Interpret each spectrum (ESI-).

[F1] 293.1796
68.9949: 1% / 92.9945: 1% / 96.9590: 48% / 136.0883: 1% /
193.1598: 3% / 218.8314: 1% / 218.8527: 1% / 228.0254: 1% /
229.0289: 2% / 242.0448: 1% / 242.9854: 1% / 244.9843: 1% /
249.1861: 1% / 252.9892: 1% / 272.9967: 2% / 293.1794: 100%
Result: C14H29O4S-; most likely C14H30O4S as [M-H]-. No structure assigned. Eluted at 7.3 min.

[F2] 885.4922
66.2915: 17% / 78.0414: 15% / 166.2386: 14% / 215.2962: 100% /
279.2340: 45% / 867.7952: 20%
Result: Composition C47H75NaO12P-; not identified further. This ion alone may not settle the call. Some main peaks are unassigned, so the spectrum may be mixed. Eluted at 7.7 min.

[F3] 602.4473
121.0889: 6% / 192.2184: 5% / 206.7848: 5% / 214.2590: 5% /
245.0637: 5% / 259.3045: 6% / 350.2374: 100% C17H36NO4S- / 409.7270: 5% /
600.8555: 6% / 602.4516: 9% C33H64NO6S- (precursor)
Result: C33H64NO6S-; most likely C33H65NO6S as [M-H]-. No structure assigned. Class: Fatty Acyls. This scan alone may not settle the call. (p = 0.87). Eluted at 7.7 min.

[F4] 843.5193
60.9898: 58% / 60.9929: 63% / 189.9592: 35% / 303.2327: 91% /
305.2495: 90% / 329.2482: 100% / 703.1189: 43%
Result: Composition C48H76O10P-; not identified further. Eluted at 7.8 min.

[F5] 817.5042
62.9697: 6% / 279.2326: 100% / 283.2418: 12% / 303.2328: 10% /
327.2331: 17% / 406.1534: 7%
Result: Composition C46H74O10P-; not identified further. Eluted at 7.7 min.

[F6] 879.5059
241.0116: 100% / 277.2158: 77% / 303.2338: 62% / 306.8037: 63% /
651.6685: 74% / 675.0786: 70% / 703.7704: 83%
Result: Tentative composition C47H76O13P-. This scan alone may not settle the call. Some main peaks are unassigned, so the spectrum may be mixed. Eluted at 7.7 min.

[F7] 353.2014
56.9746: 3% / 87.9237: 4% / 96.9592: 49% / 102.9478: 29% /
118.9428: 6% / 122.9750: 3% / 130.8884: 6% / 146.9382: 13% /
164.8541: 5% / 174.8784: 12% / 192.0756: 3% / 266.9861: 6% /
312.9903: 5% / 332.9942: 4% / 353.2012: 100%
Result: Tentative composition C16H33O6S-. This ion alone may not settle the call. Eluted at 7.5 min.

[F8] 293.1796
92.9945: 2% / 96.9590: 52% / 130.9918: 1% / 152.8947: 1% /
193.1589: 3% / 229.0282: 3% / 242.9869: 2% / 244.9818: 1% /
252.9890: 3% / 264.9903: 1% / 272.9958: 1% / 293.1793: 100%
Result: C14H29O4S-; most likely C14H30O4S as [M-H]-. No structure assigned. Eluted at 7.7 min.

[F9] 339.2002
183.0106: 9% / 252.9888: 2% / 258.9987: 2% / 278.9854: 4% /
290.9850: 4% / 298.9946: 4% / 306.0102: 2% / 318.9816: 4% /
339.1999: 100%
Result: C19H31O3S-; most likely C19H32O3S as [M-H]-. No structure assigned. Eluted at 7.3 min.

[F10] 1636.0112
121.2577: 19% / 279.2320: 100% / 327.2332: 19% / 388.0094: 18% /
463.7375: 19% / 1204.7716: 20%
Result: Composition C92H149O20P2-; not identified further. This ion alone may not settle the call. Eluted at 7.6 min.

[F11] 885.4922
279.2333: 100% C18H31O2- / 300.0335: 31% / 302.1902: 78% C19H26O3-• / 327.2390: 33%
Result: Tentative composition C47H75NaO12P-. Eluted at 7.5 min.

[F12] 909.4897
88.0932: 51% / 303.2340: 100% C20H31O2- / 598.4427: 72% / 789.8340: 64%
Result: Tentative composition C49H75NaO12P-. Eluted at 7.4 min.

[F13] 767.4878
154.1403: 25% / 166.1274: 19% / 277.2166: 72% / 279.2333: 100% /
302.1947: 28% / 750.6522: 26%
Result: C42H72O10P-; most likely C42H73O10P as [M-H]-. No structure assigned. Eluted at 7.3 min.

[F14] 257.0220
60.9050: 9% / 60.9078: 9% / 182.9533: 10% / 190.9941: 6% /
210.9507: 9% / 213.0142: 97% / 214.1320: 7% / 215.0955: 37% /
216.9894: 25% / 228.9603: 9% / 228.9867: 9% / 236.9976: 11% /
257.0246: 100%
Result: Likely nickel adduct ion: NiC6H16N2O3Cl-. This scan alone may not settle the call. (p = 0.71). Eluted at 7.6 min.

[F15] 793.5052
60.9893: 6% / 60.9922: 5% / 61.9874: 6% / 259.2425: 5% /
279.2332: 100% C18H31O2- / 302.1894: 7% / 303.2339: 46% C20H31O2- / 407.9951: 4% /
674.1148: 4%
Result: C44H74O10P-; most likely C44H75O10P as [M-H]-. No structure assigned. Class: Glycerophospholipids. This scan alone may not settle the call. (p = 0.83). Eluted at 7.8 min.

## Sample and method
Source: Mus musculus
Mass spectrometer: Thermo Q Exactive HF-X Orbitrap
Preparation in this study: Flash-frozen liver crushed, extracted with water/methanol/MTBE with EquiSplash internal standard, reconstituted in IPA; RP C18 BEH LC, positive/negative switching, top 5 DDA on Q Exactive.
Material: liver
Method: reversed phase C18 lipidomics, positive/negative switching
Strain: C57BL/6J
Genotype: wild type
Extract: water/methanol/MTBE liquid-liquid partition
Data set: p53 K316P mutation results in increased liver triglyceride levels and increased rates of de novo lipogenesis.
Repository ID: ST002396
